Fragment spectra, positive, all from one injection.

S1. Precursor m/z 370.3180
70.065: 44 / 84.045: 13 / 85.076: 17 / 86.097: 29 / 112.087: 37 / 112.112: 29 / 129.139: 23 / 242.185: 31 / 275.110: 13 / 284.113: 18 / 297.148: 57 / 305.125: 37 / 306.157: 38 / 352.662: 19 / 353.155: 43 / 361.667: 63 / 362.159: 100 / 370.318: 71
By mass alone: 129.139 C7H17N2+, 112.112 C7H14N+, 112.087 C5H10N3+, 86.097 C5H12N+, 85.076 C4H9N2+, 84.045 C4H6NO+, 70.065 C4H8N+. Commonly read as 86.097 (leucine or isoleucine immonium), 70.065 (proline immonium), though other structures fit. The spectrum may be mixed. It comes off at 3.3 min. Energy setting: 32.

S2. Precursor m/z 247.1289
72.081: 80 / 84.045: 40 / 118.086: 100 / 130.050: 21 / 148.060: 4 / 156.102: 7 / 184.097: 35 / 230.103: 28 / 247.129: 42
[M+H]+ of C10H18N2O5, probably gamma-glutamylvaline, CC(C)C(NC(=O)CCC(N)C(=O)O)C(=O)O. Likely class: Carboxylic acids and derivatives. Estimated probability 0.71. It comes off at 3.4 min. Energy setting: 32.
Ranked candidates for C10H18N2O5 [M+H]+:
gamma-glutamylvaline, CC(C)C(NC(=O)CCC(N)C(=O)O)C(=O)O 71%
2-amino-5-[[(1S)-1-carboxybutyl]amino]-5-oxopentanoic acid, CCCC(NC(=O)CCC(N)C(=O)O)C(=O)O 4%
something else 25%
Assigned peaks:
72.081: C4H10N+ valine immonium
84.045: C4H6NO+
118.086: C5H12NO2+ (*NC(C(=O)O)C(C)C)
130.050: C5H8NO3+ (*C(=O)CCC(N)C(=O)O)
156.102: C8H14NO2+
184.097: C9H14NO3+
230.103: C10H16NO5+
247.129: precursor

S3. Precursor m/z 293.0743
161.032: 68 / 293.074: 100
Ion C11H14N2NaO6+, likely [M+Na]+ of C11H14N2O6; structure open. This ion alone may not settle the call. Estimated probability 0.80. It comes off at 3.4 min. Energy setting: 32.
Assigned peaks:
161.032: C6H6N2NaO2+
293.074: precursor

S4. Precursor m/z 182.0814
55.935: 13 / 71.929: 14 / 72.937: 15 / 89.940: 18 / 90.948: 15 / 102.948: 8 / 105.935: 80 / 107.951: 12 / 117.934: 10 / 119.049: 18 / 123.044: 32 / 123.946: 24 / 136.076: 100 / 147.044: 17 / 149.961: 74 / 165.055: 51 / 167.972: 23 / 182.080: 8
Ion formula probably C9H12NO3+. This spectrum alone may not be enough to confirm it. Much of the strong signal is not assigned to this ion. The spectrum may be mixed. It comes off at 3.4 min. Energy setting: 32.

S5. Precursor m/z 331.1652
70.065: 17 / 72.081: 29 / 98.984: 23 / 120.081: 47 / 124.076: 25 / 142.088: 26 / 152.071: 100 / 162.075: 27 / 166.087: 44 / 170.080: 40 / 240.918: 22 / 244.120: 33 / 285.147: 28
Ion formula probably C18H23N2O4+. Estimated probability 0.60. The spectrum may be mixed. It comes off at 3.4 min. Energy setting: 32.
Assigned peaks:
70.065: C4H8N+
72.081: C4H10N+
120.081: C8H10N+
124.076: C7H10NO+
152.071: C8H10NO2+
166.087: C9H12NO2+
244.120: C14H16N2O2+•

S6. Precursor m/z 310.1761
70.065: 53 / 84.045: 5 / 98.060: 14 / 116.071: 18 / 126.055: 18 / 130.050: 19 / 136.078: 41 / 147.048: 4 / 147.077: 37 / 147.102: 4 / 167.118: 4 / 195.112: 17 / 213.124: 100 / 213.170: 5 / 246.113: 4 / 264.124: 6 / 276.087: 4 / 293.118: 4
By mass alone: 147.077 C5H11N2O3+, 130.050 C5H8NO3+, 126.055 C6H8NO2+, 116.071 C5H10NO2+, 98.060 C5H8NO+, 84.045 C4H6NO+, 70.065 C4H8N+. Commonly read as 70.065 (proline immonium), though other structures fit. It comes off at 3.4 min. Energy setting: 32.

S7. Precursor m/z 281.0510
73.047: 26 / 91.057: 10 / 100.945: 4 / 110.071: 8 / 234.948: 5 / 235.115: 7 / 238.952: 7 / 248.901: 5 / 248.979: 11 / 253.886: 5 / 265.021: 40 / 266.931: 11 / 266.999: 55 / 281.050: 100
Likely siloxane background ion. This scan alone may not settle the call. Estimated probability 0.93. It comes off at 3.4 min. Energy setting: 32.

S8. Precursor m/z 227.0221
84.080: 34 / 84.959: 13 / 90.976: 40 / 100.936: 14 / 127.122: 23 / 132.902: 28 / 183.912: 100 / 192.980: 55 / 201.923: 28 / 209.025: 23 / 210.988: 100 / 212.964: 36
Likely inorganic or metal-containing ion. Estimated probability 0.80. It comes off at 3.4 min. Energy setting: 32.

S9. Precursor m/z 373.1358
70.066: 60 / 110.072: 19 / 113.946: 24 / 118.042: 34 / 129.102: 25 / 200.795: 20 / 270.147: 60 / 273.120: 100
By mass alone: 129.102 C6H13N2O+, 110.072 C5H8N3+, 70.066 C4H8N+. Commonly read as 110.072 (histidine immonium), 70.066 (proline immonium), though other structures fit. It comes off at 3.4 min. Energy setting: 32.

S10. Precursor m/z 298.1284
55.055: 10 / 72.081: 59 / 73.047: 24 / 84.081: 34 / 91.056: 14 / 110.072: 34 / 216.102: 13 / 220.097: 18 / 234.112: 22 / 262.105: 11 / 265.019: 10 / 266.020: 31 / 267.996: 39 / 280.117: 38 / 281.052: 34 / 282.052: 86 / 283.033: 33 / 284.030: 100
Ion formula probably C14H20NO6+. Much of the strong signal is not assigned to this ion. The spectrum may be mixed. It comes off at 3.4 min. Energy setting: 32.

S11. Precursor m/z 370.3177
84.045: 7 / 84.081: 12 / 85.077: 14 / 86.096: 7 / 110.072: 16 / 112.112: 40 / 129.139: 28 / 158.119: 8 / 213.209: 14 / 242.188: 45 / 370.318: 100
By mass alone: 129.139 C7H17N2+, 112.112 C7H14N+, 86.096 C5H12N+, 84.081 C5H10N+, 84.045 C4H6NO+. Commonly read as 84.081 (lysine or pipecolate immonium), 84.045 (glutamate or glutamine fragment), though other structures fit. The spectrum may be mixed. It comes off at 3.4 min. Energy setting: 32.

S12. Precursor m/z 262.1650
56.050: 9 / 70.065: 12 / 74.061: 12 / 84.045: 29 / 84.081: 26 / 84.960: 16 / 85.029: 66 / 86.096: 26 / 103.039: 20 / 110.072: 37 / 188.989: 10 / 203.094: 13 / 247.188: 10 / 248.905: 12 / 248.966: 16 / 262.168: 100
By mass alone: 110.072 C5H8N3+, 103.039 C4H7O3+, 86.096 C5H12N+, 85.029 C4H5O2+, 84.081 C5H10N+, 84.045 C4H6NO+, 74.061 C3H8NO+, 70.065 C4H8N+, 56.050 C3H6N+. Commonly read as 110.072 (histidine immonium), 86.096 (leucine or isoleucine immonium), 84.081 (lysine or pipecolate immonium), though other structures fit. It comes off at 3.5 min. Energy setting: 32.

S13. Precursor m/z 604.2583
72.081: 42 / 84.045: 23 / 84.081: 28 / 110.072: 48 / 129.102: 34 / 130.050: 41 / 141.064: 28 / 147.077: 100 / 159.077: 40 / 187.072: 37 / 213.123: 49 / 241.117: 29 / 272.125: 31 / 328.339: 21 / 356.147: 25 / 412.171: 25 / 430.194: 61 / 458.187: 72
Ion C23H38N7O12+, likely [M+H]+ of C23H37N7O12; structure open. Likely class: Polypeptides. Estimated probability 0.90. It comes off at 3.5 min. Energy setting: 32.
Assigned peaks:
72.081: C4H10N+
84.045: C4H6NO+
84.081: C5H10N+
110.072: C5H8N3+
129.102: C6H13N2O+
130.050: C5H8NO3+
147.077: C5H11N2O3+
159.077: C6H11N2O3+
187.072: C7H11N2O4+
213.123: C10H17N2O3+
272.125: C11H18N3O5+
356.147: C17H24O8+•

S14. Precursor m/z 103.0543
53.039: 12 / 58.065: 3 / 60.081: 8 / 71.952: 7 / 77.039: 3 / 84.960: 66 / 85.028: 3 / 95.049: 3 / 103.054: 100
Ion formula probably C8H7+. This scan alone may not settle the call. The spectrum may be mixed. It comes off at 3.5 min. Energy setting: 32.

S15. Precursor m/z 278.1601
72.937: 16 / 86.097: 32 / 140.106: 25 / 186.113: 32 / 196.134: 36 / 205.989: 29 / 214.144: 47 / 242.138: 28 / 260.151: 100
Ion formula probably C12H24NO6+. Estimated probability 0.88. It comes off at 3.5 min. Energy setting: 32.
Ranked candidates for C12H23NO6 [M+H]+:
O=C(O)CCCCCN1CC(O)C(O)C(O)C1CO 7%
CC(C)CC(NCC(=O)CC(O)C(O)CO)C(=O)O (in silico) 5%
CC(C)(CNC(=O)C(O)C(C)(C)CO)C(O)C(=O)O 4%
something else 84%
Assigned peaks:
86.097: C5H12N+
140.106: C8H14NO+
186.113: C9H16NO3+
196.134: C11H18NO2+
214.144: C11H20NO3+
242.138: C12H20NO4+

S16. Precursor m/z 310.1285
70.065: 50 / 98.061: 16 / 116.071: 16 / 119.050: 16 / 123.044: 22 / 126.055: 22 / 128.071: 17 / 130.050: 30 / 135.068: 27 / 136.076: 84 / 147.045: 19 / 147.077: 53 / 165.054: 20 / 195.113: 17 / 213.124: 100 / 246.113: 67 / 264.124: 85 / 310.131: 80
Ion C15H20NO6+, likely [M+H]+ of C15H19NO6; structure open. Estimated probability 0.90. It comes off at 3.5 min. Energy setting: 32.
Assigned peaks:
70.065: C4H8N+
98.061: C5H8NO+
116.071: C5H10NO2+
119.050: C8H7O+
123.044: C7H7O2+
126.055: C6H8NO2+
128.071: C6H10NO2+
130.050: C5H8NO3+
135.068: C8H9NO+•
136.076: C8H10NO+
147.045: C9H7O2+
165.054: C9H9O3+
246.113: C14H16NO3+
264.124: C14H18NO4+
310.131: precursor

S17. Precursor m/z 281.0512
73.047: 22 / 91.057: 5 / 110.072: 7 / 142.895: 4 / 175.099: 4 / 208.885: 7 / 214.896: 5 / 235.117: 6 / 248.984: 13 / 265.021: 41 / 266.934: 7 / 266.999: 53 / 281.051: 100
Likely siloxane background ion. Estimated probability 0.95. It comes off at 3.5 min. Energy setting: 32.

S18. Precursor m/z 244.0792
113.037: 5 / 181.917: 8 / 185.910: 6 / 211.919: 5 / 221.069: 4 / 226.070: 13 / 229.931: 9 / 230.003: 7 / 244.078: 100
The ion is C8H15NNaO6+. It comes off at 3.5 min. Energy setting: 32.

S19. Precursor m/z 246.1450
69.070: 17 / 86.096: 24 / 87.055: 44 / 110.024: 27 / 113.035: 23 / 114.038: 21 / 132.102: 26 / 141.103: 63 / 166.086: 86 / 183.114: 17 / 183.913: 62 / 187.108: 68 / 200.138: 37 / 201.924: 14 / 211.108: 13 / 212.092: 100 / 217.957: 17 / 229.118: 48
Ion C10H20N3O4+, likely [M+H]+ of C10H19N3O4; structure open. Likely class: Carboxylic acids and derivatives. Estimated probability 0.98. It comes off at 3.5 min. Energy setting: 32.
Assigned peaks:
69.070: C5H9+
86.096: C5H12N+
87.055: C3H7N2O+
110.024: C5H4NO2+
113.035: C4H5N2O2+
132.102: C6H14NO2+
141.103: C7H13N2O+
166.086: C9H12NO2+
183.114: C9H15N2O2+
187.108: C8H15N2O3+
211.108: C10H15N2O3+
229.118: C10H17N2O4+

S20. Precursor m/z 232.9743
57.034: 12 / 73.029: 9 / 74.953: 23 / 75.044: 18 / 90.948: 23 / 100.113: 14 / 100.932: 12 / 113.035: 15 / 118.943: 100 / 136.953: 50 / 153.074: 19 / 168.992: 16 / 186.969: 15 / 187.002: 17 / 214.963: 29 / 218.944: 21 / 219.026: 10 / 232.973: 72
Losses from the precursor: H2O to 214.963, CH2O2 to 186.969, C5H8O4 to 100.932. It comes off at 3.5 min. Energy setting: 32.

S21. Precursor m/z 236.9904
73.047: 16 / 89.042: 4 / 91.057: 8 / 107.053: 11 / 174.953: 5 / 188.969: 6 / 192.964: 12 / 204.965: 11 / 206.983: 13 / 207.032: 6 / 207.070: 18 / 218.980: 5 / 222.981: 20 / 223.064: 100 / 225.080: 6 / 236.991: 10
Likely siloxane background ion. Estimated probability 0.95. The spectrum may be mixed. It comes off at 3.6 min. Energy setting: 32.

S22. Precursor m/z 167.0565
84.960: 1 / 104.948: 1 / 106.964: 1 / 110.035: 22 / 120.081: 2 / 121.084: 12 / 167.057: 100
[M+H]+ of C6H6N4O2, probably 1-Methylxanthine, Cn1c(=O)[nH]c2nc[nH]c2c1=O. Estimated probability 0.88. It comes off at 3.6 min. Energy setting: 32.
Ranked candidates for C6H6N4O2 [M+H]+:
1-Methylxanthine, Cn1c(=O)[nH]c2nc[nH]c2c1=O 88%
something else 12%
Assigned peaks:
110.035: C4H4N3O+
167.057: precursor

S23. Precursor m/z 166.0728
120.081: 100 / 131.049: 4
Ion formula probably C6H8N5O+. Much of the strong signal is not assigned to this ion. The spectrum may be mixed. It comes off at 3.6 min. Energy setting: 32.

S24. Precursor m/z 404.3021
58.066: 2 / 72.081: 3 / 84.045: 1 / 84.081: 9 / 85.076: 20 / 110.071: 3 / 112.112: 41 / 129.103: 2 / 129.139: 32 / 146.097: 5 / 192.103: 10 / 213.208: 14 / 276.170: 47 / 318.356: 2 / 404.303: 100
Candidate ion formulas, none certain: C22H38N5O2+, score 0.79. Top candidate: [M+H]+ of C22H37N5O2. Assuming C22H38N5O2+: fragments: 276.170 C15H22N3O2+, 213.208 C11H25N4+, 192.103 C11H14NO2+, 146.097 C10H12N+, 129.139 C7H17N2+, 112.112 C7H14N+, 110.071 C5H8N3+, 85.076 C4H9N2+, 84.081 C5H10N+, 72.081 C4H10N+, 58.066 C3H8N+. It comes off at 3.6 min. Energy setting: 32.

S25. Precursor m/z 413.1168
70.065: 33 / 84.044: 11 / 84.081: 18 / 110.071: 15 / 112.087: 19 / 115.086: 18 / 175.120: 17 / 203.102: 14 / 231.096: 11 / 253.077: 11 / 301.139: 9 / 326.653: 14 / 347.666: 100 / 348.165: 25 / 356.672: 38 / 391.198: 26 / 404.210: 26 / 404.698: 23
The ion is C15H22N2NaO10+. This scan alone may not settle the call. It comes off at 3.6 min. Energy setting: 32.

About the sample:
Species: Homo sapiens
MS platform: Thermo Q Exactive HF-X Orbitrap
Preparation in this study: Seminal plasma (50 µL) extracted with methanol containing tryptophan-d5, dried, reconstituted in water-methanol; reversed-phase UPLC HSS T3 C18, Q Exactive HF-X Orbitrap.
Clinical group: low semen quality
Birth outcome: Live birth
Material: seminal plasma
Run details: seminal quality: LSQ
Dataset: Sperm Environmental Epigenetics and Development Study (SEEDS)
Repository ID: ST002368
